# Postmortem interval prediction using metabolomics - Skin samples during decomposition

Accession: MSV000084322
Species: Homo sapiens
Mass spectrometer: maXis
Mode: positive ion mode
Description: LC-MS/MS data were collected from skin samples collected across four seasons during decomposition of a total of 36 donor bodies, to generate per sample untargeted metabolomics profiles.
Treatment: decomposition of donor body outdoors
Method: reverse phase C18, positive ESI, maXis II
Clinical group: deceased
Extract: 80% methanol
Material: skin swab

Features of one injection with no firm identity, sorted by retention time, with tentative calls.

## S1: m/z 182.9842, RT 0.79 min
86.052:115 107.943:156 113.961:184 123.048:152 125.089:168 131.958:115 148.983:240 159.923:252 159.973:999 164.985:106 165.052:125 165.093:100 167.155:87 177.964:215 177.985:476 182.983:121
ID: Likely inorganic or metal-containing ion. A better scan would help confirm this. (p = 0.78)

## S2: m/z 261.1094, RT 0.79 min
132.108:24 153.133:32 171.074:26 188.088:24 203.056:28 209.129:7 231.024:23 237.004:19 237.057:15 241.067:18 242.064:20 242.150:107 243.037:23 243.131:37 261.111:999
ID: Tentative composition C15H17O4+. A better scan would help confirm this.

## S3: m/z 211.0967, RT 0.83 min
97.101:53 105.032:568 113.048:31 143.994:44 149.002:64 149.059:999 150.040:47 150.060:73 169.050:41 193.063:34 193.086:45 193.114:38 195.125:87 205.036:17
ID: Likely 2-(2-Hydroxyethoxy)ethyl benzoate, O=C(OCCOCCO)c1ccccc1 (C11H14O4, [M+H]+). Likely class: Benzene and substituted derivatives. (p = 0.74).
Chance of each structure for C11H14O4 [M+H]+: 0.74 2-(2-Hydroxyethoxy)ethyl benzoate, O=C(OCCOCCO)c1ccccc1; 0.26 other
Fragment ions: 193.086 C11H13O3+; 169.050 C8H9O4+; 149.059 C9H9O2+ (piece *CCOC(=O)c1ccccc1); 105.032 C7H5O+ benzoyl; 97.101 C7H13+

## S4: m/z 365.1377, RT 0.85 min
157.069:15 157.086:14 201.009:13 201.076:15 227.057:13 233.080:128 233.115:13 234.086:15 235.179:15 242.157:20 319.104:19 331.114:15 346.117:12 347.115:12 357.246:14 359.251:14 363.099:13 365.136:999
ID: [M+Na]+ of C20H22O5; a weak lead is Di(propylene glycol) dibenzoate, CC(COCC(C)OC(=O)c1ccccc1)OC(=O)c1ccccc1 or something close to it. This ion alone may not settle the call. (p = 0.70).
Fragment ions: 365.136 precursor; 201.076 C9H13O5+; 157.086 C8H13O3+

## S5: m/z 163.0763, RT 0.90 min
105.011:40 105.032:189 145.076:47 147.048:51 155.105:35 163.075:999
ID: Composition C10H11O2+; not identified further. A better scan would help confirm this. (p = 0.97).
Chance of each structure: 0.21 Benzoylacetone, CC(=O)CC(=O)c1ccccc1 as [M+H]+; 0.09 Allyl benzoate, C=CCOC(=O)c1ccccc1 as [M+H]+; 0.08 3-hydroxypropyl benzoate, O=C(OCCCO)c1ccccc1 as [M+H-H2O]+; 0.62 other
Fragment ions: 163.075 precursor; 105.032 C7H5O+

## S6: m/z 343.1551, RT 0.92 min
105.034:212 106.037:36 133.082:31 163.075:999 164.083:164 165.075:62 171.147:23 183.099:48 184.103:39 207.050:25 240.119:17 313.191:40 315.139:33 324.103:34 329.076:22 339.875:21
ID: Tentatively Di(propylene glycol) dibenzoate, CC(COCC(C)OC(=O)c1ccccc1)OC(=O)c1ccccc1 (C20H22O5, [M+H]+). (p = 0.60).
Chance of each structure for C20H22O5 [M+H]+: 0.60 Di(propylene glycol) dibenzoate, CC(COCC(C)OC(=O)c1ccccc1)OC(=O)c1ccccc1; 0.11 2-(2-benzoyloxypropoxy)propyl benzoate, CC(COC(=O)c1ccccc1)OCC(C)OC(=O)c1ccccc1; 0.10 3-(3-benzoyloxypropoxy)propyl benzoate, O=C(OCCCOCCCOC(=O)c1ccccc1)c1ccccc1; 0.09 2-(1-benzoyloxypropan-2-yloxy)propyl benzoate, CC(COC(=O)c1ccccc1)OC(C)COC(=O)c1ccccc1; 0.10 other
Fragment ions: 165.075 C6H13O5+; 163.075 C10H11O2+; 105.034 C7H5O+

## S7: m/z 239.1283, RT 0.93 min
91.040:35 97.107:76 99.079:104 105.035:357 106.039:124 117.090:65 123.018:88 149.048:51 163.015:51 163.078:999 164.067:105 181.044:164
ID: Composition C13H19O4+; not identified further. A better scan would help confirm this. Much of the strong signal is not assigned to this ion.

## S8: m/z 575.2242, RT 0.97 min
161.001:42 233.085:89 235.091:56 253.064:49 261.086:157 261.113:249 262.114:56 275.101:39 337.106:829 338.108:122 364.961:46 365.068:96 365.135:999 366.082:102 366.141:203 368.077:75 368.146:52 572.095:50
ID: Likely formula C31H36O9 ([M+Na]+, ion C31H36NaO9+). (p = 0.76).
Fragment ions: 365.068 C20H13O7+

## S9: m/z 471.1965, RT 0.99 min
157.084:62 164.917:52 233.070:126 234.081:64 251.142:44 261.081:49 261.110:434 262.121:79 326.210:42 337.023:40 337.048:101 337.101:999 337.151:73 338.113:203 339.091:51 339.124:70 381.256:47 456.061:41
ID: Likely formula C24H32O8 ([M+Na]+, ion C24H32NaO8+). A better scan would help confirm this. (p = 0.75).
Fragment ions: 339.124 C18H20NaO5+; 337.101 C18H18NaO5+; 157.084 C6H14NaO3+

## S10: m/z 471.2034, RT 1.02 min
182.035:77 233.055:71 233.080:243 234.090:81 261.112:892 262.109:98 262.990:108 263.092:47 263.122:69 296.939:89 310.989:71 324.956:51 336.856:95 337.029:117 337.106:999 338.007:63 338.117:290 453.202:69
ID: Tentative composition C24H32NaO8+. A better scan would help confirm this. (p = 0.73).
Fragment ions: 337.106 C18H18NaO5+; 263.092 C14H15O5+; 233.055 C14H10NaO2+

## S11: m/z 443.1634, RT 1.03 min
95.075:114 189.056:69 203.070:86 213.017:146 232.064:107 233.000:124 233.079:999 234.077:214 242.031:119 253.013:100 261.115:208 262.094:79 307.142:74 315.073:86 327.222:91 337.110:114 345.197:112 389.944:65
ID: Tentative composition C22H28NaO8+. A better scan would help confirm this. (p = 0.87).
Fragment ions: 337.110 C20H17O5+; 307.142 C13H23O8+; 261.115 C15H17O4+; 189.056 C11H9O3+

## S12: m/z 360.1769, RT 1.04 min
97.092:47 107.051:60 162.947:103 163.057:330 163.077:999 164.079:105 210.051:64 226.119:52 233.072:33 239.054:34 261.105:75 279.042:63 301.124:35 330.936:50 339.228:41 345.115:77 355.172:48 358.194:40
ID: Composition C20H26NO5+; not identified further. A better scan would help confirm this. Much of the strong signal is not assigned to this ion.

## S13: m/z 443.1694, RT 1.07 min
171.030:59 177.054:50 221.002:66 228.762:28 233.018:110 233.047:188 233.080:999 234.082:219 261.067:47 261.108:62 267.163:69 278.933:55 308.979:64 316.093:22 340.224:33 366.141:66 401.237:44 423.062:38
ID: Composition C22H28NaO8+; not identified further. A better scan would help confirm this. (p = 0.94).
Fragment ions: 261.108 C13H18NaO4+; 233.047 C12H9O5+; 177.054 C10H9O3+; 171.030 C7H7O5+

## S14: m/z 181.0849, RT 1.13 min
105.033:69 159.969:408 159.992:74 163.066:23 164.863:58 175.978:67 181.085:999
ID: Tentative composition C10H13O3+. A better scan would help confirm this.

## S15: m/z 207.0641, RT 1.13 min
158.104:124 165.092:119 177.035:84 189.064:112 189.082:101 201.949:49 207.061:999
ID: Tentative composition C9H12NaO4+. A better scan would help confirm this.

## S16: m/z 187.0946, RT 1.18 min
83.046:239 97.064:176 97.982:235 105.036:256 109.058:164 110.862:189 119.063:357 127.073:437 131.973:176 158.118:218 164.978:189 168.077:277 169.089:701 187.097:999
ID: Tentative composition C9H15O4+. A better scan would help confirm this. Much of the strong signal is not assigned to this ion.

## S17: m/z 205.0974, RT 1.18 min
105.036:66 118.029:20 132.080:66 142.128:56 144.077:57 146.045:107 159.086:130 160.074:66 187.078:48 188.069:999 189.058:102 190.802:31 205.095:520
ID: Ranked ion formulas (unconfirmed): C11H13N2O2+, score 0.97. If right, neutral C11H12N2O2, [M+H]+. Assuming C11H13N2O2+: peaks explained: 188.069 C11H10NO2+, 132.080 C9H10N+. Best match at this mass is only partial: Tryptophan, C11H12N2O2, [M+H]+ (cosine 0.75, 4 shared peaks).

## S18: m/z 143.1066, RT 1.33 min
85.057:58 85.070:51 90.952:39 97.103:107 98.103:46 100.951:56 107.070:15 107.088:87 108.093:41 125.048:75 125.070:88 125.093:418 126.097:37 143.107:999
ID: Composition C8H15O2+; not identified further. A better scan would help confirm this.

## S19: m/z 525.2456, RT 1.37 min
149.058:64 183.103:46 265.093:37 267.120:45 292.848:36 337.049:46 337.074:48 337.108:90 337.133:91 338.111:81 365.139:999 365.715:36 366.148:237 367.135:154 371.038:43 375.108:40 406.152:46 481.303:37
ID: Tentative composition C30H37O8+. (p = 0.57).
Fragment ions: 375.108 C19H19O8+; 367.135 C18H23O8+; 365.139 C22H21O5+; 337.108 C20H17O5+; 337.074 C19H13O6+; 183.103 C10H15O3+; 149.058 C9H9O2+

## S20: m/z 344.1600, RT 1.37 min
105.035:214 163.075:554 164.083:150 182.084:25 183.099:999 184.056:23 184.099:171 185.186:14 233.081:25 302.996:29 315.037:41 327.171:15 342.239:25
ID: Ranked ion formulas (unconfirmed): C18H22N3O4+, score 0.59. If right, neutral C18H21N3O4, [M+H]+. Assuming C18H22N3O4+: main product ions: 163.075 C10H11O2+, 105.035 C7H5O+.

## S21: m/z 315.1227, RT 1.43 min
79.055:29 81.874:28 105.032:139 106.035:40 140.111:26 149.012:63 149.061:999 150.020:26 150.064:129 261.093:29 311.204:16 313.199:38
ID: Likely Diethylene glycol dibenzoate, O=C(OCCOCCOC(=O)c1ccccc1)c1ccccc1 (C18H18O5, [M+H]+). (p = 0.83).
Chance of each structure for C18H18O5 [M+H]+: 0.83 Diethylene glycol dibenzoate, O=C(OCCOCCOC(=O)c1ccccc1)c1ccccc1; 0.17 other
Fragment ions: 149.061 C9H9O2+ (piece *CCOC(=O)c1ccccc1); 105.032 C7H5O+ benzoyl

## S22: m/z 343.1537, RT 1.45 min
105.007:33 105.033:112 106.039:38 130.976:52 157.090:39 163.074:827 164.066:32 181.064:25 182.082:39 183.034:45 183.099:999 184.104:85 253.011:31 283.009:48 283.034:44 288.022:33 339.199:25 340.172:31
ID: Tentative composition C20H23O5+. A better scan would help confirm this. Much of the strong signal is not assigned to this ion.

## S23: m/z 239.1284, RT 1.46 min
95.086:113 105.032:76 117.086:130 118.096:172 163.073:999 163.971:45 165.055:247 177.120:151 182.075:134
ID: Composition C13H19O4+; not identified further. A better scan would help confirm this. Much of the strong signal is not assigned to this ion.

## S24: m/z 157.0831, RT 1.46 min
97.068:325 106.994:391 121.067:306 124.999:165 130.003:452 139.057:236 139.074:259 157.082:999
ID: Tentative composition C6H14NaO3+. This spectrum alone may not be enough to confirm it. Much of the strong signal is not assigned to this ion.

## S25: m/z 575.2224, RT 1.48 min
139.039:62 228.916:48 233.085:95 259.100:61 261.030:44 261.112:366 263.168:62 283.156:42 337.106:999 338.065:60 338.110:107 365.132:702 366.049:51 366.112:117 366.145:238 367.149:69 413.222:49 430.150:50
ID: Likely formula C31H36O9 ([M+Na]+, ion C31H36NaO9+). (p = 0.76).
Fragment ions: 365.132 C20H22NaO5+; 283.156 C15H23O5+; 259.100 C8H19O9+; 139.039 C7H7O3+
